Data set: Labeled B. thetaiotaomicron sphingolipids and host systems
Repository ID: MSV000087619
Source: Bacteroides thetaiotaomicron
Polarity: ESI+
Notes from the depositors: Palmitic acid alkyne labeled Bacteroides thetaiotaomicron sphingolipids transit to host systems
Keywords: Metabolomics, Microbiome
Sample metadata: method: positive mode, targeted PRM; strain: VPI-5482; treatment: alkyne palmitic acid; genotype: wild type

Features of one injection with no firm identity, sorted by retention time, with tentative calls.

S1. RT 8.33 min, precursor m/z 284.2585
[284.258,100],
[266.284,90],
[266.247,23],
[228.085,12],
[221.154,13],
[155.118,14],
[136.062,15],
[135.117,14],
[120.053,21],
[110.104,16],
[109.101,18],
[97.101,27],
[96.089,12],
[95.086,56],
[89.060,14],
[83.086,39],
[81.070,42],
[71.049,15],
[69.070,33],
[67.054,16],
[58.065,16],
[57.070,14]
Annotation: Tentative composition C17H34NO2+.
Annotated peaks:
  57.070 = C4H9+
  58.065 = C3H8N+
  67.054 = C5H7+
  69.070 = C5H9+
  71.049 = C4H7O+
  81.070 = C6H9+
  83.086 = C6H11+
  95.086 = C7H11+
  97.101 = C7H13+
  109.101 = C8H13+
  135.117 = C10H15+
  266.247 = C17H32NO+ (H2O lost)
  284.258 = C17H34NO2+ precursor

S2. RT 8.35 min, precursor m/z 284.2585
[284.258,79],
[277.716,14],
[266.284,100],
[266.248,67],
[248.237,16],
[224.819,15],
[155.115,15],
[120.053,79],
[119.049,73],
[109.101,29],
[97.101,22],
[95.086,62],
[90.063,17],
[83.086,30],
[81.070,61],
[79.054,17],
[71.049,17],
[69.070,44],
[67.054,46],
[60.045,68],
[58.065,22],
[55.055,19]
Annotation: Tentative composition C17H34NO2+.
Annotated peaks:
  55.055 = C4H7+
  58.065 = C3H8N+
  60.045 = C2H6NO+
  67.054 = C5H7+
  69.070 = C5H9+
  71.049 = C4H7O+
  79.054 = C6H7+
  81.070 = C6H9+
  83.086 = C6H11+
  95.086 = C7H11+
  97.101 = C7H13+
  109.101 = C8H13+
  248.237 = C17H30N+ (2 H2O lost)
  266.248 = C17H32NO+ (H2O lost)
  284.258 = C17H34NO2+ precursor

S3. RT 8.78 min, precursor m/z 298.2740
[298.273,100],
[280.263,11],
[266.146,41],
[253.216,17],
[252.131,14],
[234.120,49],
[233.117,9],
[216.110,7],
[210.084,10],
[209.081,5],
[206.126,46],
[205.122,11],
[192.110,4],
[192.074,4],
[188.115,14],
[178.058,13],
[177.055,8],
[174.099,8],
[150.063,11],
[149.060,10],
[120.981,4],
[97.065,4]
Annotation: Tentative composition C18H36NO2+. Some main peaks are unassigned, so the spectrum may be mixed.

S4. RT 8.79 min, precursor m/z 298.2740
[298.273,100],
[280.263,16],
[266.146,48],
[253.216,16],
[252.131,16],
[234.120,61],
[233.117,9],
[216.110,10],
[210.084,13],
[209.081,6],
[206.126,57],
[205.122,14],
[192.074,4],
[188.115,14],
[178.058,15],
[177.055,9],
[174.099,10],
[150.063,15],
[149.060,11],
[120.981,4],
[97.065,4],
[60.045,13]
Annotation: Tentative composition C18H36NO2+. Some main peaks are unassigned, so the spectrum may be mixed.

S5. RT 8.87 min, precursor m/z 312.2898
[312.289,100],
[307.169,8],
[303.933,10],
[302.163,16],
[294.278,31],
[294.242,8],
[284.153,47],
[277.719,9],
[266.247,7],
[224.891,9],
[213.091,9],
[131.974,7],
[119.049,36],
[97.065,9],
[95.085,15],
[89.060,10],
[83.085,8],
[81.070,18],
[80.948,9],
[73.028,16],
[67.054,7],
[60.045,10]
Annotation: Tentative composition C19H38NO2+.

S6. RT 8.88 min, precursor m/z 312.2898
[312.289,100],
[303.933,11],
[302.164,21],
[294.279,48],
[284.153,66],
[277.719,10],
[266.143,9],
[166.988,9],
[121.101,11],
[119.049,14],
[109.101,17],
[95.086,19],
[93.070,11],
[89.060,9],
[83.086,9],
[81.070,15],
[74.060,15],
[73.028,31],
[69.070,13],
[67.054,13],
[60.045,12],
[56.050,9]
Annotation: Tentative composition C19H38NO2+.
Annotated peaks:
  56.050 = C3H6N+
  60.045 = C2H6NO+
  67.054 = C5H7+
  69.070 = C5H9+
  73.028 = C3H5O2+
  74.060 = C3H8NO+
  81.070 = C6H9+
  83.086 = C6H11+
  93.070 = C7H9+
  95.086 = C7H11+
  109.101 = C8H13+
  121.101 = C9H13+
  294.279 = C19H36NO+ (H2O lost)
  312.289 = C19H38NO2+ precursor

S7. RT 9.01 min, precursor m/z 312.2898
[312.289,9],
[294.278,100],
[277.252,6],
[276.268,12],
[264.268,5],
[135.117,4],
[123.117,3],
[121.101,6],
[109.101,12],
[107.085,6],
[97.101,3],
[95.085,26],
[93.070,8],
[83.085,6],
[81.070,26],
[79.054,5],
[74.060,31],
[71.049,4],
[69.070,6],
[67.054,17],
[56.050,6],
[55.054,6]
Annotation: A weak lead: SPB 19:2;O2, C19H37NO2, [M+H]+.
Annotated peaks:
  55.054 = C4H7+
  56.050 = C3H6N+
  67.054 = C5H7+
  69.070 = C5H9+
  71.049 = C4H7O+
  74.060 = C3H8NO+
  79.054 = C6H7+
  81.070 = C6H9+
  83.085 = C6H11+
  93.070 = C7H9+
  95.085 = C7H11+
  107.085 = C8H11+
  109.101 = C8H13+
  121.101 = C9H13+
  264.268 = C18H34N+ (CH4O2 lost)
  276.268 = C19H34N+ (2 H2O lost)
  277.252 = C19H33O+ (H2O + NH3 lost)
  294.278 = C19H36NO+ (H2O lost)
  312.289 = C19H38NO2+ precursor

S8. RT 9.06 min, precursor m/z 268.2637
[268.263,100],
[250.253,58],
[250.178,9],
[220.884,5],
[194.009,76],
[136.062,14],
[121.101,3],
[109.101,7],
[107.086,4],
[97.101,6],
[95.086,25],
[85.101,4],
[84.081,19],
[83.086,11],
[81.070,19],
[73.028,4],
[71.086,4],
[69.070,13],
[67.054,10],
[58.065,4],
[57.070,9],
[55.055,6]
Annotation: Composition C17H34NO+; not identified further.
Annotated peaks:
  55.055 = C4H7+
  57.070 = C4H9+
  58.065 = C3H8N+
  67.054 = C5H7+
  69.070 = C5H9+
  71.086 = C5H11+
  81.070 = C6H9+
  83.086 = C6H11+
  84.081 = C5H10N+
  85.101 = C6H13+
  95.086 = C7H11+
  97.101 = C7H13+
  107.086 = C8H11+
  109.101 = C8H13+
  121.101 = C9H13+
  250.253 = C17H32N+ (H2O lost)
  268.263 = C17H34NO+ precursor

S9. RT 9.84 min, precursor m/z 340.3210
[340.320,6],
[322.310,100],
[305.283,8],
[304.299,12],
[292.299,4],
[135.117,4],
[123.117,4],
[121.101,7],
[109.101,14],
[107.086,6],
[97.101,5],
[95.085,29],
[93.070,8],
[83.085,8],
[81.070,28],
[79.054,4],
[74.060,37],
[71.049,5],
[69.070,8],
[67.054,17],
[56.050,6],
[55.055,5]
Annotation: A weak lead: SPB 21:2;O2, C21H41NO2, [M+H]+.
Annotated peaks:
  55.055 = C4H7+
  56.050 = C3H6N+
  67.054 = C5H7+
  69.070 = C5H9+
  71.049 = C4H7O+
  74.060 = C3H8NO+
  79.054 = C6H7+
  81.070 = C6H9+
  83.085 = C6H11+
  93.070 = C7H9+
  95.085 = C7H11+
  97.101 = C7H13+
  107.086 = C8H11+
  109.101 = C8H13+
  121.101 = C9H13+
  123.117 = C9H15+
  135.117 = C10H15+
  292.299 = C20H38N+ (CH4O2 lost)
  304.299 = C21H38N+ (2 H2O lost)
  305.283 = C21H37O+ (H2O + NH3 lost)
  322.310 = C21H40NO+ (H2O lost)
  340.320 = C21H42NO2+ precursor

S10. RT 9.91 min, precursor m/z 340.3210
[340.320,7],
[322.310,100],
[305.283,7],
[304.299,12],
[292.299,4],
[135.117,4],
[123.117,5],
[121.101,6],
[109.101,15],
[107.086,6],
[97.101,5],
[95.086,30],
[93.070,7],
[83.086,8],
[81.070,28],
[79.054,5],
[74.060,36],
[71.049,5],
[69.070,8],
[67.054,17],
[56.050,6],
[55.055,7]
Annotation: A weak lead: SPB 21:2;O2, C21H41NO2, [M+H]+.
Annotated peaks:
  55.055 = C4H7+
  56.050 = C3H6N+
  67.054 = C5H7+
  69.070 = C5H9+
  71.049 = C4H7O+
  74.060 = C3H8NO+
  79.054 = C6H7+
  81.070 = C6H9+
  83.086 = C6H11+
  93.070 = C7H9+
  95.086 = C7H11+
  97.101 = C7H13+
  107.086 = C8H11+
  109.101 = C8H13+
  121.101 = C9H13+
  123.117 = C9H15+
  135.117 = C10H15+
  292.299 = C20H38N+ (CH4O2 lost)
  304.299 = C21H38N+ (2 H2O lost)
  305.283 = C21H37O+ (H2O + NH3 lost)
  322.310 = C21H40NO+ (H2O lost)
  340.320 = C21H42NO2+ precursor

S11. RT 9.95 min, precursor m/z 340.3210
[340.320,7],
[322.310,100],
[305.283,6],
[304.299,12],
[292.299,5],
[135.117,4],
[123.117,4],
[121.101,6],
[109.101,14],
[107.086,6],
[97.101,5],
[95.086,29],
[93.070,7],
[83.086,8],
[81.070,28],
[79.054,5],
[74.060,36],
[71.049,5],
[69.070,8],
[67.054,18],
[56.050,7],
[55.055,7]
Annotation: A weak lead: SPB 21:2;O2, C21H41NO2, [M+H]+.
Annotated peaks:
  55.055 = C4H7+
  56.050 = C3H6N+
  67.054 = C5H7+
  69.070 = C5H9+
  71.049 = C4H7O+
  74.060 = C3H8NO+
  79.054 = C6H7+
  81.070 = C6H9+
  83.086 = C6H11+
  93.070 = C7H9+
  95.086 = C7H11+
  97.101 = C7H13+
  107.086 = C8H11+
  109.101 = C8H13+
  121.101 = C9H13+
  135.117 = C10H15+
  292.299 = C20H38N+ (CH4O2 lost)
  304.299 = C21H38N+ (2 H2O lost)
  305.283 = C21H37O+ (H2O + NH3 lost)
  322.310 = C21H40NO+ (H2O lost)
  340.320 = C21H42NO2+ precursor

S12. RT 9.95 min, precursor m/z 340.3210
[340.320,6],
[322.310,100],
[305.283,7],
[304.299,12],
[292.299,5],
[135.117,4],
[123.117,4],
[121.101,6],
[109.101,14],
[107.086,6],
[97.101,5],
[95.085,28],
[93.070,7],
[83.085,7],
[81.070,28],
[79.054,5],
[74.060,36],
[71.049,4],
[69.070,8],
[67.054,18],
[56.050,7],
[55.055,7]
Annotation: A weak lead: SPB 21:2;O2, C21H41NO2, [M+H]+.
Annotated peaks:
  55.055 = C4H7+
  56.050 = C3H6N+
  67.054 = C5H7+
  69.070 = C5H9+
  71.049 = C4H7O+
  74.060 = C3H8NO+
  79.054 = C6H7+
  81.070 = C6H9+
  83.085 = C6H11+
  93.070 = C7H9+
  95.085 = C7H11+
  97.101 = C7H13+
  107.086 = C8H11+
  109.101 = C8H13+
  121.101 = C9H13+
  123.117 = C9H15+
  292.299 = C20H38N+ (CH4O2 lost)
  304.299 = C21H38N+ (2 H2O lost)
  305.283 = C21H37O+ (H2O + NH3 lost)
  322.310 = C21H40NO+ (H2O lost)
  340.320 = C21H42NO2+ precursor

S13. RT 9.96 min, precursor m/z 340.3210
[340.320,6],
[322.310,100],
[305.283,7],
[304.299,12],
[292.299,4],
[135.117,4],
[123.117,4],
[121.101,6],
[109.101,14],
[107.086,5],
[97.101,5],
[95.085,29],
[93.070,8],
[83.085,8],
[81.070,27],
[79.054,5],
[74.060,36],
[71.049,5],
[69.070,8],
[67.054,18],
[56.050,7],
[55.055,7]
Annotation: A weak lead: SPB 21:2;O2, C21H41NO2, [M+H]+.
Annotated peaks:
  55.055 = C4H7+
  56.050 = C3H6N+
  67.054 = C5H7+
  69.070 = C5H9+
  71.049 = C4H7O+
  74.060 = C3H8NO+
  79.054 = C6H7+
  81.070 = C6H9+
  83.085 = C6H11+
  93.070 = C7H9+
  95.085 = C7H11+
  97.101 = C7H13+
  107.086 = C8H11+
  109.101 = C8H13+
  121.101 = C9H13+
  123.117 = C9H15+
  292.299 = C20H38N+ (CH4O2 lost)
  304.299 = C21H38N+ (2 H2O lost)
  305.283 = C21H37O+ (H2O + NH3 lost)
  322.310 = C21H40NO+ (H2O lost)
  340.320 = C21H42NO2+ precursor

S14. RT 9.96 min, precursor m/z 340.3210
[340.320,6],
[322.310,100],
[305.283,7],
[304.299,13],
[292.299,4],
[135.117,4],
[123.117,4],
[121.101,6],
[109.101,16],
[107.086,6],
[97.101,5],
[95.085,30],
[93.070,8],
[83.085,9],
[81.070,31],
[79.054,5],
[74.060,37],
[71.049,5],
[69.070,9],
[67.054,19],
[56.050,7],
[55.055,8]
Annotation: A weak lead: SPB 21:2;O2, C21H41NO2, [M+H]+.
Annotated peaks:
  55.055 = C4H7+
  56.050 = C3H6N+
  67.054 = C5H7+
  69.070 = C5H9+
  71.049 = C4H7O+
  74.060 = C3H8NO+
  79.054 = C6H7+
  81.070 = C6H9+
  83.085 = C6H11+
  93.070 = C7H9+
  95.085 = C7H11+
  97.101 = C7H13+
  107.086 = C8H11+
  109.101 = C8H13+
  121.101 = C9H13+
  123.117 = C9H15+
  135.117 = C10H15+
  292.299 = C20H38N+ (CH4O2 lost)
  304.299 = C21H38N+ (2 H2O lost)
  305.283 = C21H37O+ (H2O + NH3 lost)
  322.310 = C21H40NO+ (H2O lost)
  340.320 = C21H42NO2+ precursor

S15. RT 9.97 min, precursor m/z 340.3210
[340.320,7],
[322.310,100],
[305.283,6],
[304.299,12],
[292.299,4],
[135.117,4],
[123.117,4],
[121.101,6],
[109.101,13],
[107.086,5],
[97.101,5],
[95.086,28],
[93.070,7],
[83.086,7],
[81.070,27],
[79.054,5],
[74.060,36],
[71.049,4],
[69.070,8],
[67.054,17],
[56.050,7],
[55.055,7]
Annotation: A weak lead: SPB 21:2;O2, C21H41NO2, [M+H]+.
Annotated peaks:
  55.055 = C4H7+
  56.050 = C3H6N+
  67.054 = C5H7+
  69.070 = C5H9+
  71.049 = C4H7O+
  74.060 = C3H8NO+
  79.054 = C6H7+
  81.070 = C6H9+
  83.086 = C6H11+
  93.070 = C7H9+
  95.086 = C7H11+
  97.101 = C7H13+
  107.086 = C8H11+
  109.101 = C8H13+
  121.101 = C9H13+
  123.117 = C9H15+
  135.117 = C10H15+
  292.299 = C20H38N+ (CH4O2 lost)
  304.299 = C21H38N+ (2 H2O lost)
  305.283 = C21H37O+ (H2O + NH3 lost)
  322.310 = C21H40NO+ (H2O lost)
  340.320 = C21H42NO2+ precursor

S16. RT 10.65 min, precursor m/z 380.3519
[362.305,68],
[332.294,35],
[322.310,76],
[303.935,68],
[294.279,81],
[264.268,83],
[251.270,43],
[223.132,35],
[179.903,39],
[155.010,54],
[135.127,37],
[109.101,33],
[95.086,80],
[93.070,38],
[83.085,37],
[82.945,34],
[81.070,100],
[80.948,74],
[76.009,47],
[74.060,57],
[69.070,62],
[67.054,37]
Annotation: Tentative composition C24H46NO2+.
Annotated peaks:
  67.054 = C5H7+
  69.070 = C5H9+
  74.060 = C3H8NO+
  81.070 = C6H9+
  83.085 = C6H11+
  93.070 = C7H9+
  95.086 = C7H11+
  109.101 = C8H13+
  264.268 = C18H34N+
  294.279 = C19H36NO+ (C5H10O lost)
  322.310 = C21H40NO+ (C3H6O lost)
  332.294 = C22H38NO+ (C2H8O lost)

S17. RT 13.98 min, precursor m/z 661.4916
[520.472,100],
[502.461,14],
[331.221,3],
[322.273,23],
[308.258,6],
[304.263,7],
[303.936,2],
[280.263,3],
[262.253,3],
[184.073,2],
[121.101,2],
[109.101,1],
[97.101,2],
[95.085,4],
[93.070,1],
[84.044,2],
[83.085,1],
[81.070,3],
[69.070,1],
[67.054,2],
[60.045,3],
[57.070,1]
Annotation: Likely the lipid PE-Cer 33:2;O3 (C35H69N2O7P, [M+H]+).
Annotated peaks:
  95.085 = C7H11+
  304.263 = C20H34NO+
  308.258 = C19H34NO2+
  322.273 = C20H36NO2+
  502.461 = C33H60NO2+
  520.472 = C33H62NO3+

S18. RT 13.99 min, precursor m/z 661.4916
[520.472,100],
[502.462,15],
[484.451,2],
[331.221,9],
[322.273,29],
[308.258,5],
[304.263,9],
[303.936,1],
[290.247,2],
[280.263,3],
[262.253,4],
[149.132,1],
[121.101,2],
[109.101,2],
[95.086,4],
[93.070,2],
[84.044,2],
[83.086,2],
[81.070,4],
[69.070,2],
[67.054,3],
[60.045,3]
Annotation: Likely the lipid PE-Cer 33:2;O3 (C35H69N2O7P, [M+H]+).
Annotated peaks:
  81.070 = C6H9+
  95.086 = C7H11+
  304.263 = C20H34NO+
  308.258 = C19H34NO2+
  322.273 = C20H36NO2+
  502.462 = C33H60NO2+
  520.472 = C33H62NO3+

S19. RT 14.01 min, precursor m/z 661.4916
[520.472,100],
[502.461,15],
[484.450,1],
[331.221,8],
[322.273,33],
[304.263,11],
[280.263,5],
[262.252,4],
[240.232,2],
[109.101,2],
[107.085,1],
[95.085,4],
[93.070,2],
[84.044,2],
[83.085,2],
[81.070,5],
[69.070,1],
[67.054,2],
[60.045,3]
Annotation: Likely the lipid PE-Cer 33:2;O3 (C35H69N2O7P, [M+H]+).
Annotated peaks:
  81.070 = C6H9+
  280.263 = C18H34NO+
  304.263 = C20H34NO+
  322.273 = C20H36NO2+
  502.461 = C33H60NO2+
  520.472 = C33H62NO3+

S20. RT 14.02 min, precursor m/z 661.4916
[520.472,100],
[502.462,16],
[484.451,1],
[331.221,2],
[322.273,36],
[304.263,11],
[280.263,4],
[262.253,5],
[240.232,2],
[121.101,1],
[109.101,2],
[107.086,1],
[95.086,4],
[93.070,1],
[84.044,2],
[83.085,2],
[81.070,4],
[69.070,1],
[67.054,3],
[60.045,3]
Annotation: Likely the lipid PE-Cer 33:2;O3 (C35H69N2O7P, [M+H]+).
Annotated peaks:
  81.070 = C6H9+
  262.253 = C18H32N+
  280.263 = C18H34NO+
  304.263 = C20H34NO+
  322.273 = C20H36NO2+
  502.462 = C33H60NO2+
  520.472 = C33H62NO3+

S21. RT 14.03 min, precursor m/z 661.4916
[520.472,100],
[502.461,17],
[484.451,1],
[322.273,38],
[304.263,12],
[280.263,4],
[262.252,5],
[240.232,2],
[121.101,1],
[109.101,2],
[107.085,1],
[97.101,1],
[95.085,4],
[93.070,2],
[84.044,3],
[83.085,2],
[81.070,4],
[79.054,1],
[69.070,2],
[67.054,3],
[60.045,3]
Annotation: Likely the lipid PE-Cer 33:2;O3 (C35H69N2O7P, [M+H]+).
Annotated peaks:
  81.070 = C6H9+
  262.252 = C18H32N+
  280.263 = C18H34NO+
  304.263 = C20H34NO+
  322.273 = C20H36NO2+
  502.461 = C33H60NO2+
  520.472 = C33H62NO3+

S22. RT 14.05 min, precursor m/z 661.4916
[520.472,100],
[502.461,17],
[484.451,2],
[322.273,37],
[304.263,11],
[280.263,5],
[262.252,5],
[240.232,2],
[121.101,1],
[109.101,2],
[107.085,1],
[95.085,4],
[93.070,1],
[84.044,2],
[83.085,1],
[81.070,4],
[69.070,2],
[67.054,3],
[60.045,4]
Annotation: Likely the lipid PE-Cer 33:2;O3 (C35H69N2O7P, [M+H]+).
Annotated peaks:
  262.252 = C18H32N+
  280.263 = C18H34NO+
  304.263 = C20H34NO+
  322.273 = C20H36NO2+
  502.461 = C33H60NO2+
  520.472 = C33H62NO3+
